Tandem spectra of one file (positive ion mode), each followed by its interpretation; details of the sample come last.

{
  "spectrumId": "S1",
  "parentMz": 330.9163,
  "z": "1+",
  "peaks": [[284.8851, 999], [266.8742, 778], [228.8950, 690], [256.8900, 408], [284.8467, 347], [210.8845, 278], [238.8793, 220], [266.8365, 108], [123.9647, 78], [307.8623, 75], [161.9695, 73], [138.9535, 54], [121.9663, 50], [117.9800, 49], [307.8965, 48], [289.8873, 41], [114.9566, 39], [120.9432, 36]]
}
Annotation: Likely inorganic or metal-containing ion. It comes off at 0.4 min.

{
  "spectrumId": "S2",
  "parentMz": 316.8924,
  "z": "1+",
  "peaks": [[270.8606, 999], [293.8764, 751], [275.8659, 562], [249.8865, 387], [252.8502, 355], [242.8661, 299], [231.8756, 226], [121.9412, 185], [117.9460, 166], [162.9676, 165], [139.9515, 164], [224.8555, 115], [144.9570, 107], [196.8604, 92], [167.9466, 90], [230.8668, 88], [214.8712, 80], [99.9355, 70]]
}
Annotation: Likely inorganic or metal-containing ion. It comes off at 0.3 min.

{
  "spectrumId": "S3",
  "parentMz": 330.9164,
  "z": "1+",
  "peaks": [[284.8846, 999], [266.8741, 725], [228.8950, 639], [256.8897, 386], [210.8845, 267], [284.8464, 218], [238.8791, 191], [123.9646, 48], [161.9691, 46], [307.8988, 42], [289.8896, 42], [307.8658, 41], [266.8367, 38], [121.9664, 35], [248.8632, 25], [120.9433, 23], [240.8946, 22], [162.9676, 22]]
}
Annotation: Likely inorganic or metal-containing ion. It comes off at 5.2 min.

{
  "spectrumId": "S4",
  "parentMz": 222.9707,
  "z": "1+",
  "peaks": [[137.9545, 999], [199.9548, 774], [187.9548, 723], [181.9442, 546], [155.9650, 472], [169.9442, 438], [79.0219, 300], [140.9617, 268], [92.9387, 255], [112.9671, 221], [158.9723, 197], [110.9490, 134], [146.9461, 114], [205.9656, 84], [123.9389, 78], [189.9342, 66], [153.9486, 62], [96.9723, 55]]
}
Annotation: Likely inorganic or metal-containing ion. It comes off at 1.6 min.

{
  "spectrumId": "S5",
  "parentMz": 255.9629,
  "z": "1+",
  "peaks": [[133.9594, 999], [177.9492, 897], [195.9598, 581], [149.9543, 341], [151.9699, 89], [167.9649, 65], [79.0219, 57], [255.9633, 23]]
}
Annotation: Likely inorganic or metal-containing ion. It comes off at 1.5 min.

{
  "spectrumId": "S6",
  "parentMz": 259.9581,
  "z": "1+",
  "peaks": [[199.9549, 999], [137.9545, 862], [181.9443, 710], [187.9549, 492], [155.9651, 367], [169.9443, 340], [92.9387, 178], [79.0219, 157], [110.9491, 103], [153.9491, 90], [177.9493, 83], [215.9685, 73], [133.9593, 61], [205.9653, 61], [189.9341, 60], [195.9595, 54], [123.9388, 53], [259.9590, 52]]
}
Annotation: Likely inorganic or metal-containing ion. It comes off at 1.5 min.

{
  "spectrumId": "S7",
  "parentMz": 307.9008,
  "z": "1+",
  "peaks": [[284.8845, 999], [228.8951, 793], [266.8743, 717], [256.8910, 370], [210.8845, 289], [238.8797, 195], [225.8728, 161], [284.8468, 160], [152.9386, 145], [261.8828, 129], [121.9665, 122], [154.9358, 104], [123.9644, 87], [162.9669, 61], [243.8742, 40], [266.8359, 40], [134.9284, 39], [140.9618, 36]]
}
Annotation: Likely inorganic or metal-containing ion. It comes off at 0.3 min.

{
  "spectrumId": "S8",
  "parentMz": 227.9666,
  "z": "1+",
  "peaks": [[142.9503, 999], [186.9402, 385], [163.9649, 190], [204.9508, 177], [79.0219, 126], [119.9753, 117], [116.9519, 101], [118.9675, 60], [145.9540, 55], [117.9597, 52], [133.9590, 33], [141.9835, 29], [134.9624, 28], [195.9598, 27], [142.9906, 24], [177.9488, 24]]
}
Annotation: Likely inorganic or metal-containing ion. It comes off at 1.7 min.

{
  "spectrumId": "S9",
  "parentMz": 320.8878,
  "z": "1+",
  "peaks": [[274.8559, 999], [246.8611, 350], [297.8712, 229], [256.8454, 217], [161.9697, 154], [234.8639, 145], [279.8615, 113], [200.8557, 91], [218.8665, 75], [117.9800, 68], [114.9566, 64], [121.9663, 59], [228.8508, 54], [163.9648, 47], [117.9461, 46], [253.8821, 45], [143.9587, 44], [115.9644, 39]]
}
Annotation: Likely inorganic or metal-containing ion. It comes off at 0.2 min.

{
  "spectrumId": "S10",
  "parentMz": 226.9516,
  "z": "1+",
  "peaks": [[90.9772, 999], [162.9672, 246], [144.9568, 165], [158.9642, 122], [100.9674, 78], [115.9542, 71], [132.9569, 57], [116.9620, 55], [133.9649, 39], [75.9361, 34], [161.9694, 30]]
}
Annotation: Likely inorganic or metal-containing ion. It comes off at 1.4 min.

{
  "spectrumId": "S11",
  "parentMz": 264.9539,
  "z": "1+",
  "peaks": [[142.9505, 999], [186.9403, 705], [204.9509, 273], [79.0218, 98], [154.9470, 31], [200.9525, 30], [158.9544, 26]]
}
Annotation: Likely inorganic or metal-containing ion. It comes off at 1.5 min.

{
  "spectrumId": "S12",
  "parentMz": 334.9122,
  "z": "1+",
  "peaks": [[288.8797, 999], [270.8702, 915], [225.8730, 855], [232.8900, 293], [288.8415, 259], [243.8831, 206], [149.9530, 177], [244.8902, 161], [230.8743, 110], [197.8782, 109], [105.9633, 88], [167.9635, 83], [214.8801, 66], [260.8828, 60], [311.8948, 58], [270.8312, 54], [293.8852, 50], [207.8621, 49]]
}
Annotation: Likely inorganic or metal-containing ion. It comes off at 0.3 min.

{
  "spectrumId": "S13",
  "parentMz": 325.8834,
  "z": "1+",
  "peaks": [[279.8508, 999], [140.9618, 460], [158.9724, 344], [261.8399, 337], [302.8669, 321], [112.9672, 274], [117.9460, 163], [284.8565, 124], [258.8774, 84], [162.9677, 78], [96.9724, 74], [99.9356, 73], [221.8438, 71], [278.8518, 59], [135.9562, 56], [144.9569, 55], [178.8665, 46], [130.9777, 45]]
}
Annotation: Likely inorganic or metal-containing ion. It comes off at 0.3 min.

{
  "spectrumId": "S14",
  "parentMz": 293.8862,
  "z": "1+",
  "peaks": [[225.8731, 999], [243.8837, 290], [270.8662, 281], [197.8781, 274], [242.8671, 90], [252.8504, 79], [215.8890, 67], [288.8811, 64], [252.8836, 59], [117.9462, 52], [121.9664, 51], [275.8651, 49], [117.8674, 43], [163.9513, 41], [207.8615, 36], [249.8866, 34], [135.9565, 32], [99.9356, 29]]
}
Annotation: Likely inorganic or metal-containing ion. It comes off at 0.3 min.

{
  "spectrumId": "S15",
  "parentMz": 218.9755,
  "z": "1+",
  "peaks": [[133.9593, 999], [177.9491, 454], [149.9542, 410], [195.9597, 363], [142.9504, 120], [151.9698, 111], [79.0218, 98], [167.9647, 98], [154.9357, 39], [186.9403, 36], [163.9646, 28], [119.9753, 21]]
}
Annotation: Likely inorganic or metal-containing ion. It comes off at 1.7 min.

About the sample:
MS platform: Q Exactive
Setting: pH 2
Run type: standard
Treatment: mixed metals added (Zn, Fe, Cu, Co, Ni, Mn)
Dose: 100
Material: siderophore standard mixture
Data set: Siderophore Standard Mixture with mixed metal additions (Cu,Zn,Fe,Ni,Co,Mn)
